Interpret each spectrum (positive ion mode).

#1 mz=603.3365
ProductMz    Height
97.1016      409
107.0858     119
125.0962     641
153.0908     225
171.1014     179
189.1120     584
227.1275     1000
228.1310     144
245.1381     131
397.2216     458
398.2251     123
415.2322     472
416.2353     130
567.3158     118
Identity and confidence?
Main product ions: 227.1275 C12H19O4+, 189.1120 C9H17O4+. Ion formula probably C30H51O12+. RT = 295 s

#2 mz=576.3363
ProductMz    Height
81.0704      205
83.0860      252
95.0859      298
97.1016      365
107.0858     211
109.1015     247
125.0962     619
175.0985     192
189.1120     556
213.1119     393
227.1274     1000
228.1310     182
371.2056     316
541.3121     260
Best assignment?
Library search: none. Formula: undetermined. Fragments with one fitting formula: 97.1016 C7H13+, 95.0859 C7H11+, 83.0860 C6H11+. RT = 295 s

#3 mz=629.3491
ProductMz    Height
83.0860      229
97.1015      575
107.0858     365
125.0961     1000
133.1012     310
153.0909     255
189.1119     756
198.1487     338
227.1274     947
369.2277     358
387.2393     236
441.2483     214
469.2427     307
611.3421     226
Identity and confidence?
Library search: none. Formula: undetermined. Fragments with one fitting formula: 107.0858 C8H11+, 97.1015 C7H13+, 83.0860 C6H11+. RT = 295 s

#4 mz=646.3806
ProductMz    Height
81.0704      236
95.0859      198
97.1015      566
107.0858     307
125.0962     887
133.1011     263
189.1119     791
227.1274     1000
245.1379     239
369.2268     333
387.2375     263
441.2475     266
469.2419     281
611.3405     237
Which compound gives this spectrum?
Ion formula probably C32H56NO12+. Another ion of the same compound would help confirm this. RT = 295 s

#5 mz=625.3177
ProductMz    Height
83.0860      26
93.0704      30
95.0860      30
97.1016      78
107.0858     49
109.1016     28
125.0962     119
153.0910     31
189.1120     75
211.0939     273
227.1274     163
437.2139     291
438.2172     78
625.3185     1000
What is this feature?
Main product ions: 437.2139 C21H34NaO8+, 227.1274 C12H19O4+, 211.0939 C9H16NaO4+, 97.1016 C7H13+. Ion formula probably C30H50NaO12+. RT = 296 s

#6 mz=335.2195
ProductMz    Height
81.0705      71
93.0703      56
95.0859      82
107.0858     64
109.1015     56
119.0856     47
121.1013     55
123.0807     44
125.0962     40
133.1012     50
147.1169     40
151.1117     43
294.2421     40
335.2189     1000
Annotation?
Ion C18H32NaO4+, likely [M+Na]+ of C18H32O4; structure open. A better scan would help confirm this. RT = 296 s

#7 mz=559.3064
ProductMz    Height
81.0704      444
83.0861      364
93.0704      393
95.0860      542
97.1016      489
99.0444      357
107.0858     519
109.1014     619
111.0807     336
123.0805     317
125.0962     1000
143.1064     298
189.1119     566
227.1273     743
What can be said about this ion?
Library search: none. Formula: undetermined. Fragments with one fitting formula: 109.1014 C8H13+, 107.0858 C8H11+, 95.0860 C7H11+. RT = 297 s

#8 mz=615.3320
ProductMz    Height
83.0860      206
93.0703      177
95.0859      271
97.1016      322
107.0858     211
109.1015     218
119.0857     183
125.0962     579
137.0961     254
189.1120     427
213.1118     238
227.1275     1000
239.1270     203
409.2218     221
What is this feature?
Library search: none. Candidate ion formulas, none certain: C38H47O7+, score 0.78. Top candidate: [M+H]+ of C38H46O7. Assuming C38H47O7+: main product ions: 227.1275 C12H19O4+, 189.1120 C9H17O4+. RT = 297 s

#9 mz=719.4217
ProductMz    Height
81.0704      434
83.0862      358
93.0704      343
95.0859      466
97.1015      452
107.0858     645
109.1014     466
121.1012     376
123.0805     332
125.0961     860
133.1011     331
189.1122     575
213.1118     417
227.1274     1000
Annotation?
Ion formula probably C36H63O14+. Another ion of the same compound would help confirm this. RT = 297 s

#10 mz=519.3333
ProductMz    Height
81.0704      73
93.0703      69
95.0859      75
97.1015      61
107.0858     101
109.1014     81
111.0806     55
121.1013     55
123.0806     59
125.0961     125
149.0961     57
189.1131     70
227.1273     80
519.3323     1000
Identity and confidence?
Ion formula probably C30H47O7+. A better scan would help confirm this. RT = 297 s.
Possible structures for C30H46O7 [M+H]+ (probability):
Cucurbitacin F, CC(C)(O)C=CC(=O)C(C)(O)C1C(O)CC2(C)C3CC=C4C(CC(O)C(O)C4(C)C)C3(C)C(=O)CC12C 22%
Saponaceolide A, C=C1CCC(CCC2CCC3(OC2)OC2(O)CCC3(C)OC2(C)C)C(C)(C)C1CC=C1C(=O)OCC1O 4%
none of these 74%

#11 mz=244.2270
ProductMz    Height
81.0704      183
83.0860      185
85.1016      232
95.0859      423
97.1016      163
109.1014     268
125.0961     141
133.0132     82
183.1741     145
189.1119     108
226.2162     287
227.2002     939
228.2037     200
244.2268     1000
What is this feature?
Tentatively N-lauroylethanolamine, CCCCCCCCCCCC(=O)NCCO or a related isomer (C14H29NO2, [M+H]+). Likely class: Organonitrogen compounds. RT = 298 s.
Possible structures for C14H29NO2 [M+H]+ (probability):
N-lauroylethanolamine, CCCCCCCCCCCC(=O)NCCO 51%
N-(3-hydroxypropyl)undecanamide, CCCCCCCCCCC(=O)NCCCO 11%
2-aminoethyl dodecanoate, CCCCCCCCCCCC(=O)OCCN 5%
none of these 33%

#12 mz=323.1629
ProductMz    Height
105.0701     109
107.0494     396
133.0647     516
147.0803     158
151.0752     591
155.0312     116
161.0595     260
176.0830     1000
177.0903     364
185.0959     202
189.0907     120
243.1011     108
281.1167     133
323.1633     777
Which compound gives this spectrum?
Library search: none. Candidate ion formulas, none certain: C21H23O3+, score 0.23; C16H24ClN4O+, score 0.10. Precursor loses C3H6 to 281.1167. Fragments with one fitting formula: 107.0494 C7H7O+, 105.0701 C8H9+. RT = 298 s

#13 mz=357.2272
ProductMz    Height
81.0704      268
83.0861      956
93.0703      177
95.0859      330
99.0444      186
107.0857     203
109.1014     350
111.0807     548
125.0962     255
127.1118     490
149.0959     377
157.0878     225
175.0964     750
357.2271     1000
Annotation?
Ion formula probably C19H33O6+. This spectrum alone may not be enough to confirm it. RT = 298 s

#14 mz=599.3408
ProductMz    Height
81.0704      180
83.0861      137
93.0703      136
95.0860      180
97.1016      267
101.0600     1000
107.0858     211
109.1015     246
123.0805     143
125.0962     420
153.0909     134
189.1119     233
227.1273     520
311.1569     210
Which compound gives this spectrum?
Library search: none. Candidate ion formulas, none certain: C30H48N4NaO7+, score 0.22. Fragments with one fitting formula: 109.1015 C8H13+, 101.0600 C5H9O2+, 97.1016 C7H13+. RT = 298 s

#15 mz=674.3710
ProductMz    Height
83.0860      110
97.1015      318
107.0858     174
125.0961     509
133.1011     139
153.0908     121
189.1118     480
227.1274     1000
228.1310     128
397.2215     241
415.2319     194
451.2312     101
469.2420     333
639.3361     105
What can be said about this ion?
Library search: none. Formula: undetermined. Precursor loses H2O + NH3 to 639.3361. Fragments with one fitting formula: 107.0858 C8H11+, 97.1015 C7H13+, 83.0860 C6H11+. RT = 299 s

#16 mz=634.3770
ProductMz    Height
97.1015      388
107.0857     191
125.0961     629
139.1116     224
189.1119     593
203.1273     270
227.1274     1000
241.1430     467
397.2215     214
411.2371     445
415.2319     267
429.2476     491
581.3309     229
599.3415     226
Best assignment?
Ion formula probably C31H56NO12+. RT = 299 s

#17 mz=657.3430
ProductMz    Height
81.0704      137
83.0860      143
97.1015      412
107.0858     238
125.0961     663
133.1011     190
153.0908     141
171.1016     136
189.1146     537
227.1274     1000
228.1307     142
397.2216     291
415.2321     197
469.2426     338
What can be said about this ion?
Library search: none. Formula: undetermined. Fragments with one fitting formula: 107.0858 C8H11+, 97.1015 C7H13+, 83.0860 C6H11+. RT = 299 s

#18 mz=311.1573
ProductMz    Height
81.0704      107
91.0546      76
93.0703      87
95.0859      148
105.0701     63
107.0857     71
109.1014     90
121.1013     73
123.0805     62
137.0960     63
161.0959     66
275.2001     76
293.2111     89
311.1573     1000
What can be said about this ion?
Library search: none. Formula: undetermined. Fragments with one fitting formula: 109.1014 C8H13+, 95.0859 C7H11+, 81.0704 C6H9+. RT = 299 s

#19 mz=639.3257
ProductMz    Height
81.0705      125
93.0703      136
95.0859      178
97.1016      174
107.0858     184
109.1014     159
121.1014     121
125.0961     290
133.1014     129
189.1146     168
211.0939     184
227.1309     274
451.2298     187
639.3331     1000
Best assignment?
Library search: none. Formula: undetermined. Fragments with one fitting formula: 107.0858 C8H11+, 97.1016 C7H13+, 95.0859 C7H11+. RT = 300 s

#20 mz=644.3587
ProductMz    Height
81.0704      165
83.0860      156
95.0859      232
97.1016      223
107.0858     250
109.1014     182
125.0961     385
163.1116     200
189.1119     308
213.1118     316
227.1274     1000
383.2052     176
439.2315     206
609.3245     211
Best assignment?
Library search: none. Formula: undetermined. Precursor loses H2O + NH3 to 609.3245. Fragments with one fitting formula: 107.0858 C8H11+, 97.1016 C7H13+, 95.0859 C7H11+. RT = 300 s

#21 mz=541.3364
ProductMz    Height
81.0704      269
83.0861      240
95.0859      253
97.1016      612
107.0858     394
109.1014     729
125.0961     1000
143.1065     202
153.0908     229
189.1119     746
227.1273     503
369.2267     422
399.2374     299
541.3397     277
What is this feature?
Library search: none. Candidate ion formulas, none certain: C29H49O9+, score 0.79. Fragments with one fitting formula: 109.1014 C8H13+, 107.0858 C8H11+, 97.1016 C7H13+. RT = 300 s

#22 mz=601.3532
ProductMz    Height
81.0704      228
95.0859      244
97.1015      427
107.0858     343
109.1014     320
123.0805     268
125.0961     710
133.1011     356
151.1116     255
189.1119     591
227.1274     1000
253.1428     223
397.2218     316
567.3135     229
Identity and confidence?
Ion formula probably C38H49O6+. Another ion of the same compound would help confirm this. RT = 300 s

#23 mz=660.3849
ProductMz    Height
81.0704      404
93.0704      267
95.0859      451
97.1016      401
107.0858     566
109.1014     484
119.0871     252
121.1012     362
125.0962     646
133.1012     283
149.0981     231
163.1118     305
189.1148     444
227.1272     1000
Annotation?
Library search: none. Formula: undetermined. Fragments with one fitting formula: 109.1014 C8H13+, 107.0858 C8H11+, 95.0859 C7H11+. RT = 301 s

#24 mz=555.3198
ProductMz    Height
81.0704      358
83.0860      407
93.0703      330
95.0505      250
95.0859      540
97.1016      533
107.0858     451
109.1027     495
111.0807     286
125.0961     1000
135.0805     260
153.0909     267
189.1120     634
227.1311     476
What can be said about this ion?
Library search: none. Formula: undetermined. Fragments with one fitting formula: 107.0858 C8H11+, 97.1016 C7H13+, 95.0859 C7H11+. RT = 301 s

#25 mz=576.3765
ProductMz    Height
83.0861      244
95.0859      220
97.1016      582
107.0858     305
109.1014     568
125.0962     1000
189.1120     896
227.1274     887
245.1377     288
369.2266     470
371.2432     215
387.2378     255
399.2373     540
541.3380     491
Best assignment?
Ion formula probably C29H54NO10+. RT = 301 s

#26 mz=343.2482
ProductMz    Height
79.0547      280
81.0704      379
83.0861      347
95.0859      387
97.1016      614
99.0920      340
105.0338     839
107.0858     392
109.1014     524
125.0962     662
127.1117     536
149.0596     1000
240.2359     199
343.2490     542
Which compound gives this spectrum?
Ion C19H35O5+, likely [M+H]+ of C19H34O5; structure open. RT = 301 s

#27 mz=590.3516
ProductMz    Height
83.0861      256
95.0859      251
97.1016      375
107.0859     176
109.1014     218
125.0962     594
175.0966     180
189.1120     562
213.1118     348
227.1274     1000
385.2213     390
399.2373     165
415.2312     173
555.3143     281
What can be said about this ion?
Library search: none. Formula: undetermined. Fragments with one fitting formula: 97.1016 C7H13+, 95.0859 C7H11+, 83.0861 C6H11+. RT = 302 s

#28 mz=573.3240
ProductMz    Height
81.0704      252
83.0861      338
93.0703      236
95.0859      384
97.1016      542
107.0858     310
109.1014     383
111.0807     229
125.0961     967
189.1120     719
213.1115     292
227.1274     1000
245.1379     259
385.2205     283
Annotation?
Ion formula probably C25H45N6O9+. This spectrum alone may not be enough to confirm it. RT = 302 s

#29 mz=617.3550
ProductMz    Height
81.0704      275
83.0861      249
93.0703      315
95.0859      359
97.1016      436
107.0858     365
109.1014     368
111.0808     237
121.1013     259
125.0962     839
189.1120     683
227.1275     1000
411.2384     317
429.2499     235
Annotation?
Ion formula probably C31H53O12+. Another ion of the same compound would help confirm this. RT = 303 s

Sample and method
Listed for the study as a whole: Homo sapiens, environmental samples
MS platform: Orbitrap (Q-Exactive)
Study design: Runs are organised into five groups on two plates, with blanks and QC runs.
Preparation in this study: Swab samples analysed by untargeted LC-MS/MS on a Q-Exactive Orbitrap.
Run details: material: swab
